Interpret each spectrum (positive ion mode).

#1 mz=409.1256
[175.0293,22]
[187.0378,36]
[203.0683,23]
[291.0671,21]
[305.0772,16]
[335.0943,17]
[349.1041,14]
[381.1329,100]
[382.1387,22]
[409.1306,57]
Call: Assigned ions: 381.1329 C22H21O6+, 349.1041 C21H17O5+, 335.0943 C20H15O5+, 291.0671 C18H11O4+, 203.0683 C12H11O3+, 187.0378 C11H7O3+. Best ion formula, uncertain: C23H21O7+. Likely class: Isoflavonoids. Estimated probability 0.65. Observed at 3.1 min.
Ranked candidates for C23H22O8 [M+H-H2O]+: 9% C=C(C)C1Cc2c(ccc3c2OC2C(O)Oc4cc(OC)c(OC)cc4C2(O)C3=O)O1; 8% 11-Hydroxytephrosin, COc1cc2c(cc1OC)C1(O)C(=O)c3c(O)cc4c(c3OC1CO2)C=CC(C)(C)O4; 83% other

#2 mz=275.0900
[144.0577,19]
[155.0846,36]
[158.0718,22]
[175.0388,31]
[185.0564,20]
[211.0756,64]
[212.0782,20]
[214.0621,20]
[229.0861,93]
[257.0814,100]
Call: Peaks explained: 257.0814 C15H13O4+, 229.0861 C14H13O3+. C15H15O5+; most likely C15H14O5 as [M+H]+. No structure assigned. Estimated probability 0.73. Observed at 2.8 min.

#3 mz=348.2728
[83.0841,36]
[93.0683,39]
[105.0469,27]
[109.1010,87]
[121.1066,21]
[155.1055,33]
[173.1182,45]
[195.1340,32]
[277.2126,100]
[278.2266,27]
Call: Assigned ions: 173.1182 C9H17O3+, 109.1010 C8H13+, 93.0683 C7H9+. Best ion formula, uncertain: C18H38NO5+. Some main peaks are unassigned, so the spectrum may be mixed. Observed at 2.9 min.

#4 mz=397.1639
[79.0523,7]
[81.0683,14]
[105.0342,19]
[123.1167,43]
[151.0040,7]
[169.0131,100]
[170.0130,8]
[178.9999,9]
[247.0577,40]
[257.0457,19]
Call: Peaks explained: 257.0457 C14H9O5+, 169.0131 C7H5O5+, 123.1167 C9H15+, 105.0342 C7H5O+. Best ion formula, uncertain: C21H26NaO6+. Estimated probability 0.77. Observed at 3.6 min.

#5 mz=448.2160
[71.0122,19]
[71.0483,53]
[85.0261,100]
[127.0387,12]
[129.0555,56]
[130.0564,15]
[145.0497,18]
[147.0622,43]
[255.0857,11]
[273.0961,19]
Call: Fragment formulas: 273.0961 C12H17O7+, 145.0497 C6H9O4+, 129.0555 C6H9O3+, 127.0387 C6H7O3+, 71.0483 C4H7O+, 71.0122 C3H3O2+. The ion is C20H34NO10+. Likely class: Organooxygen compounds. Estimated probability 1.00. Observed at 2.0 min.

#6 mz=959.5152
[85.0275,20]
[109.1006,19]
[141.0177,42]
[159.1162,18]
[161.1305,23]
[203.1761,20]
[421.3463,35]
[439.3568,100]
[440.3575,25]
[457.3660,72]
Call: Fragments: 457.3660 C30H49O3+, 439.3568 C30H47O2+, 421.3463 C30H45O+, 141.0177 C6H5O4+, 109.1006 C8H13+, 85.0275 C4H5O2+. [M+H]+ of C48H78O19; a weak lead is soyasaponin A3, CC1OC(OC2C(OC3C(OC4CCC5(C)C(CCC6(C)C5CC=C5C7CC(C)(C)C(O)C(O)C7(C)CCC56C)C4(C)CO)OC(C(=O)O)C(O)C3O)OC(CO)C(O)C2O)C(O)C(O)C1O or something close to it. Estimated probability 0.52. Observed at 2.7 min.
Ranked candidates for C48H78O19 [M+H]+: 20% CC1OC(OC2C(OC3C(OC4CCC5(C)C(CCC6(C)C5CC=C5C7CC(C)(CO)CC(O)C7(C)CCC56C)C4(C)CO)OC(C(=O)O)C(O)C3O)OC(CO)C(O)C2O)C(O)C(O)C1O; 10% soyasaponin A3, CC1OC(OC2C(OC3C(OC4CCC5(C)C(CCC6(C)C5CC=C5C7CC(C)(C)C(O)C(O)C7(C)CCC56C)C4(C)CO)OC(C(=O)O)C(O)C3O)OC(CO)C(O)C2O)C(O)C(O)C1O; 70% other

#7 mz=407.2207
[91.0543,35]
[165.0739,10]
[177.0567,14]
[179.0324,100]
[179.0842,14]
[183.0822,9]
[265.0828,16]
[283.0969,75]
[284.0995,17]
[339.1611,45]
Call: Main product ions: 339.1611 C21H23O4+, 283.0969 C17H15O4+, 179.0324 C9H7O4+. Best ion formula, uncertain: C26H31O4+. Estimated probability 0.54. Observed at 3.9 min.

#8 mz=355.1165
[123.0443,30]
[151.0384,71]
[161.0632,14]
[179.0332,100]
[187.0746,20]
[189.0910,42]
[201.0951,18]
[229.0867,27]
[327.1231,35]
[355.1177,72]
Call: Peaks explained: 327.1231 C19H19O5+, 229.0867 C14H13O3+, 189.0910 C12H13O2+, 179.0332 C9H7O4+, 151.0384 C8H7O3+, 123.0443 C7H7O2+. [M+H]+ of C20H18O6; a weak lead is CC1(C)C=Cc2c(ccc(C3COc4cc(O)cc(O)c4C3=O)c2O)O1 or something close to it. Estimated probability 0.51. Observed at 3.2 min.
Ranked candidates for C20H18O6 [M+H]+: 25% CC1(C)C=Cc2c(ccc(C3COc4cc(O)cc(O)c4C3=O)c2O)O1; 17% CC1(C)C=Cc2c(O)ccc(C3COc4cc(O)cc(O)c4C3=O)c2O1; 14% CC1(C)C=Cc2cc(C3COc4cc(O)cc(O)c4C3=O)cc(O)c2O1; 5% Sanggenone H, CC1(C)C=Cc2c(O)ccc(C3CC(=O)c4c(O)cc(O)cc4O3)c2O1; 39% other

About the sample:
Acquired on: Maxis II HD Bruker q-TOF
Study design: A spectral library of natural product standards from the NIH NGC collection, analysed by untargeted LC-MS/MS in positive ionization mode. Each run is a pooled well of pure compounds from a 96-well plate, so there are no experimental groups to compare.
Run type: standard
Material: 4-[(3S)-7-hydroxy-8-(3-methylbut-2-enyl)-3,4-dihydro-2H-chromen-3-yl]benzene-1,3-diol
Title: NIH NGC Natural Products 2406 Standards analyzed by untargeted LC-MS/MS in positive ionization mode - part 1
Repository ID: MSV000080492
